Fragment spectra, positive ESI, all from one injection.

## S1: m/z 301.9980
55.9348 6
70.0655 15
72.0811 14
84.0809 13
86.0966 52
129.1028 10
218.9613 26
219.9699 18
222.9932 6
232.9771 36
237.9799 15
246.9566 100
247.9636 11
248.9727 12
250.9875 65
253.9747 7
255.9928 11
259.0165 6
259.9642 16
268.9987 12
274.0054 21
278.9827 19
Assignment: Reads as inorganic or metal-containing ion. Eluted at 85 s.

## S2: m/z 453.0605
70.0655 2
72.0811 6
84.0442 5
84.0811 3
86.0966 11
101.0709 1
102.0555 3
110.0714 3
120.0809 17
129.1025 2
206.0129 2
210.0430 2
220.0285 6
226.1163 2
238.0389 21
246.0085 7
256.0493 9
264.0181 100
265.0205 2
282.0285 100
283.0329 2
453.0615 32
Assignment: Ranked ion formulas (unconfirmed): C18H17N2O10S+ 0.55. The first would be C18H16N2O10S as [M+H]+. If C18H17N2O10S+: main product ions: 282.0285 C8H12NO8S+, 264.0181 C8H10NO7S+, 220.0285 C7H10NO5S+, 120.0809 C8H10N+, 84.0442 C4H6NO+, 72.0811 C4H10N+. Eluted at 84 s.

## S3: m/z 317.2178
70.0655 24 C4H8N+
72.0811 8 C4H10N+
84.0447 7 C4H6NO+
84.0812 38 C5H10N+
84.8869 5
86.0966 100 C5H12N+
87.1002 5
129.1023 39 C6H13N2O+ (loss of C8H16N2O3)
130.0865 33 C6H12NO2+ (loss of C8H17N3O2)
143.1183 18 C7H15N2O+ (loss of C7H14N2O3)
147.1131 39 C6H15N2O2+ (loss of C8H14N2O2)
171.1129 5 C8H15N2O2+ (loss of C6H14N2O2)
174.1333 4
186.1228 5
187.1075 4 C8H15N2O3+ (loss of C6H14N2O)
188.0685 7
199.1808 6 C11H23N2O+ (loss of C3H6N2O3)
204.0649 5
204.1349 42 C8H18N3O3+ (loss of C6H11NO)
216.1235 4 C10H18NO4+ (loss of C4H11N3)
303.8837 5
317.2180 38 C14H29N4O4+ precursor
Assignment: [M+H]+ of C14H28N4O4; a weak lead is isoleucylglycyllysine, CCC(C)C(N)C(=O)NCC(=O)NC(CCCCN)C(=O)O or something close to it. Class: Polypeptides. Eluted at 80 s.
Candidates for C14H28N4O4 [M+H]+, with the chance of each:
  leucylglycyllysine, CC(C)CC(N)C(=O)NCC(=O)NC(CCCCN)C(=O)O (0.15)
  isoleucylglycyllysine, CCC(C)C(N)C(=O)NCC(=O)NC(CCCCN)C(=O)O (0.06)
  not listed (0.79)

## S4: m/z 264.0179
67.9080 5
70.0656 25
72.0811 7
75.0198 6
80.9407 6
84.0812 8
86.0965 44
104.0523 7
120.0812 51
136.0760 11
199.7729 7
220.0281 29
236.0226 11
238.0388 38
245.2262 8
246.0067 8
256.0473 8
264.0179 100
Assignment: Losses from the precursor: H2O to 246.0067, CO to 236.0226, CO2 to 220.0281. Low-mass fragments fit 70.0656 C4H8N+. Commonly read as 70.0656 (proline immonium), though other structures fit. Eluted at 79 s.

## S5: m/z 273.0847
70.0655 39 C4H8N+
72.0812 12 C4H10N+
84.0808 13 C5H10N+ (loss of C7H4NNaO4)
86.0967 31
110.0714 8
120.0811 9 C8H10N+ (loss of C4H4NNaO4)
129.1023 7
130.0868 9 C6H12NO2+ (loss of C6H2NNaO2)
175.1195 29
273.0852 100 C12H14N2NaO4+ precursor
Assignment: Tentative composition C12H14N2NaO4+. Another ion of the same compound would help confirm this. Eluted at 81 s.

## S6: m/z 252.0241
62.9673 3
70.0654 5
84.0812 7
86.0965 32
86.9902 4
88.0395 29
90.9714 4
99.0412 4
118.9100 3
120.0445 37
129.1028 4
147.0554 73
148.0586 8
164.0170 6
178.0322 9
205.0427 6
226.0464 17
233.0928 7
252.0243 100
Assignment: Low-mass fragments fit 88.0395 C3H6NO2+. Eluted at 86 s.

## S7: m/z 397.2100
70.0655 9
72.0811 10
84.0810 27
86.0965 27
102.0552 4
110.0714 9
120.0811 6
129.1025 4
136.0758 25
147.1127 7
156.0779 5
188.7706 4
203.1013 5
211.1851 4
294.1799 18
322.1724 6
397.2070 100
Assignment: Low-mass fragments fit 147.1127 C6H15N2O2+, 136.0758 C8H10NO+, 129.1025 C6H13N2O+, 120.0811 C8H10N+, 110.0714 C5H8N3+, 102.0552 C4H8NO2+, 86.0965 C5H12N+, 84.0810 C5H10N+, 72.0811 C4H10N+, 70.0655 C4H8N+. Commonly read as 136.0758 (tyrosine immonium), 120.0811 (phenylalanine immonium), 110.0714 (histidine immonium), though other structures fit. Eluted at 84 s.

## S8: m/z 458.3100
70.0655 100 C4H8N+
72.0812 28 C4H10N+
74.0604 25 C3H8NO+
84.0446 19 C4H6NO+
84.0809 23 C5H10N+
86.0966 87 C5H12N+
129.1024 21 C6H13N2O+
143.1182 6 C7H15N2O+
147.0764 19 C5H11N2O3+
147.1128 7 C6H15N2O2+
158.0937 7
175.1191 21 C6H15N4O2+
183.1500 10 C10H19N2O+
185.0923 8 C8H13N2O3+
185.1649 7 C10H21N2O+
203.1028 10 C8H15N2O4+
207.1128 18 C11H15N2O2+
225.1714 8 C11H21N4O+
234.1455 8
246.1458 11
252.0244 40
458.3075 68 C20H40N7O5+ precursor
Assignment: Ion C20H40N7O5+, likely [M+H]+ of C20H39N7O5; structure open. A better scan would help confirm this. Eluted at 84 s.

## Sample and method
Organism: Mus musculus
Instrument: Q Exactive
Sample: method: reverse phase C18, positive ESI, Q Exactive; extract: methanol-water (1:1); material: caecum
Dataset: ABX 3D Mouse Plates 1-16
Accession: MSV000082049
